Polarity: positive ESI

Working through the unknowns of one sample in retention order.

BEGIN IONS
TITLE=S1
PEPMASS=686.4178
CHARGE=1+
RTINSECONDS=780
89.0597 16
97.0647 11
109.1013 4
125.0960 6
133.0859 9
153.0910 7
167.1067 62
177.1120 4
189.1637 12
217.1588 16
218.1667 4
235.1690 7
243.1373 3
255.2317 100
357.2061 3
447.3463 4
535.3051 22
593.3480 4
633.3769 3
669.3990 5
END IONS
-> By mass alone: 89.0597 C4H9O2+. Possible markers: 89.0597 (polyethylene glycol unit). Tentative formulas, best first: C39H61NO7P+ 0.12. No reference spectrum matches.

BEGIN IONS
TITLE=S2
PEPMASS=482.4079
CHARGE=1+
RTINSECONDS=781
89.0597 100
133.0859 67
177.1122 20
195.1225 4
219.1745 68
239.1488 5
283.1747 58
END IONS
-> Ion C25H56NO7+, likely [M+NH4]+ of C25H52O7; structure open. Likely class: Organooxygen compounds.
Chance of each structure for C25H52O7 [M+NH4]+: CCCCCCCCCCCCCOCCOCCOCCOCCOCCOCCO (0.27); CCCCCCCCCCCC(C)OCCOCCOCCOCCOCCOCCO (in silico) (0.08); something else (0.65)
Annotated peaks: 195.1225 C8H19O5+; 219.1745 C15H23O+; 239.1488 C10H23O6+; 283.1747 C12H27O7+ (C13H29N lost)

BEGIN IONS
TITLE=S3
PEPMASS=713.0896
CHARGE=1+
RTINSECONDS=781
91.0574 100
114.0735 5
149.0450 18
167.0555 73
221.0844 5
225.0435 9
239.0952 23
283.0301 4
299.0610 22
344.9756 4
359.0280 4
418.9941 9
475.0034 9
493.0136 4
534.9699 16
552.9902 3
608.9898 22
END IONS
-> Reads as siloxane background ion.

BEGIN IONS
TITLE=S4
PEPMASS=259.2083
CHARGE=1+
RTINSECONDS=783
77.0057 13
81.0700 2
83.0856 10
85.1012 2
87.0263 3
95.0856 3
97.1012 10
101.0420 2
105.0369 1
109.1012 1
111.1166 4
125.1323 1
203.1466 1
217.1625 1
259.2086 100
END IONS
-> Ion C15H31OS+, likely [M+H]+ of C15H30OS; structure open.
Annotated peaks: 77.0057 C2H5OS+ (C13H26 lost); 81.0700 C6H9+ (C9H22OS lost); 83.0856 C6H11+ (C9H20OS lost); 85.1012 C6H13+ (C9H18OS lost); 87.0263 C4H7S+ (C11H24O lost); 95.0856 C7H11+ (C8H20OS lost); 97.1012 C7H13+ (C8H18OS lost); 101.0420 C5H9S+ (C10H22O lost); 105.0369 C4H9OS+ (C11H22 lost); 109.1012 C8H13+ (C7H18OS lost); 111.1166 C8H15+ (C7H16OS lost); 125.1323 C9H17+ (C6H14OS lost); 203.1466 C11H23OS+ (C4H8 lost); 217.1625 C12H25OS+ (C3H6 lost); 259.2086 C15H31OS+ (precursor)

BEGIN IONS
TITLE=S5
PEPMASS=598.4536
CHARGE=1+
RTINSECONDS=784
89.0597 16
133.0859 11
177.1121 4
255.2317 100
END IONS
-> [M+NH4]+ of C30H60O10; probably CCCCCCCCCCCCCC(=O)OCCOCCOCCOCCOCCOCCOCCOCCO or a near isomer. Likely class: Fatty Acyls.
Chance of each structure for C30H60O10 [M+NH4]+: CCCCCCCCCCCCCC(=O)OCCOCCOCCOCCOCCOCCOCCOCCO (0.75); something else (0.25)
Annotated peaks: 89.0597 C4H9O2+; 133.0859 C6H13O3+; 255.2317 C16H31O2+

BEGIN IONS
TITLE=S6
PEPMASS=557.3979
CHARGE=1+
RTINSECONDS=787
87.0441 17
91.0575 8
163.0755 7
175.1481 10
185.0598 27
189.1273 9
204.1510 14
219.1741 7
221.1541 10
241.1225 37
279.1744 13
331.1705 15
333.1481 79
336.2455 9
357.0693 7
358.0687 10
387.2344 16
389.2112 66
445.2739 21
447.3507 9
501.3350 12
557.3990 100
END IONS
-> Neutral losses: C4H8 to 501.3350. By mass alone: 87.0441 C4H7O2+. Tentative formulas, best first: C38H53O3+ 0.43; C30H57N2O5S+ 0.14. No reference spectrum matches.

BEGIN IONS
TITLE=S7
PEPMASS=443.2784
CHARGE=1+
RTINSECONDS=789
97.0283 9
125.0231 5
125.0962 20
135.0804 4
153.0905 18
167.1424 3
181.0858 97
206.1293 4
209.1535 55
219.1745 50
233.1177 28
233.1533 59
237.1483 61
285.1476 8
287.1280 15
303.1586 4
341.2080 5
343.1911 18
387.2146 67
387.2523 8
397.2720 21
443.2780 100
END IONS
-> Neutral losses: CH2O2 to 397.2720, C4H8 to 387.2146. Tentative formulas, best first: C27H39O5+ 0.86. If C27H39O5+: assigned ions: 397.2720 C26H37O3+, 387.2523 C24H35O4+, 387.2146 C23H31O5+, 343.1911 C21H27O4+, 303.1586 C18H23O4+, 287.1280 C17H19O4+, 285.1476 C18H21O3+, 237.1483 C14H21O3+, 233.1533 C15H21O2+, 233.1177 C14H17O3+, 219.1745 C15H23O+, 209.1535 C13H21O2+, 181.0858 C10H13O3+, 153.0905 C9H13O2+, 125.0962 C8H13O+, 125.0231 C6H5O3+, 97.0283 C5H5O2+. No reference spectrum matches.

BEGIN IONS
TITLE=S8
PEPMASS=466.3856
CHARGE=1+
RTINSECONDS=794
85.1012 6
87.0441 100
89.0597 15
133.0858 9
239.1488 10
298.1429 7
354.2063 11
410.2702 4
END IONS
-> By mass alone: 89.0597 C4H9O2+, 87.0441 C4H7O2+, 85.1012 C6H13+. Formula: undetermined. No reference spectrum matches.
